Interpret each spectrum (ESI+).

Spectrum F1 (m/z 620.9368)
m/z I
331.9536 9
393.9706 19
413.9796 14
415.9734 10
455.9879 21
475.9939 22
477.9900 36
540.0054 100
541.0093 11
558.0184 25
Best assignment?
Likely inorganic or metal-containing ion. tR 2.9 min.

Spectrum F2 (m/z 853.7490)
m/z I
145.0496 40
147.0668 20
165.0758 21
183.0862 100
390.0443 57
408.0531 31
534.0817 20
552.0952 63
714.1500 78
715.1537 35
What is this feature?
Small ions: 165.0758 C6H13O5+, 147.0668 C7H7N4+, 145.0496 C6H9O4+. No confident formula. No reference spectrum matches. tR 3.2 min.

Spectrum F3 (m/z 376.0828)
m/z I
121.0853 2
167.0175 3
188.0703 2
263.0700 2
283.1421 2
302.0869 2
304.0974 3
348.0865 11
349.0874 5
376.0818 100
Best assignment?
Ion formula probably C21H14NO6+. This scan alone may not settle the call. tR 4.0 min.

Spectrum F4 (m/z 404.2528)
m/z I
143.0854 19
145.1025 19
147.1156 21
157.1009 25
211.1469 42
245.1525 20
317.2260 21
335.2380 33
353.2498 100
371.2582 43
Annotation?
Small ions: 157.1009 C12H13+, 143.0854 C11H11+. No confident formula. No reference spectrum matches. tR 4.3 min.

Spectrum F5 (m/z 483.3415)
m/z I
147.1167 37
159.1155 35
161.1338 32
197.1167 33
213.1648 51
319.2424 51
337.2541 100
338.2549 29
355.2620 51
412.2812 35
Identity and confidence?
Ion formula probably C26H47N2O6+. tR 4.5 min.

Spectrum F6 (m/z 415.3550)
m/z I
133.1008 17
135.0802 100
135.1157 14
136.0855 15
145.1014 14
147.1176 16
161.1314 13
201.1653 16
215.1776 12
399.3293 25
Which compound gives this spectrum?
Small ions: 145.1014 C11H13+, 135.0802 C9H11O+, 133.1008 C10H13+. No confident formula. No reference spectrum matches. tR 6.9 min.

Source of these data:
Organism: Mus musculus
Instrument: impact
Sample metadata: method: C18 RP-UHPLC, Bruker Maxis Impact, positive ESI; extract: methanol-water (1:1); material: caecum tissue; health: healthy
Study: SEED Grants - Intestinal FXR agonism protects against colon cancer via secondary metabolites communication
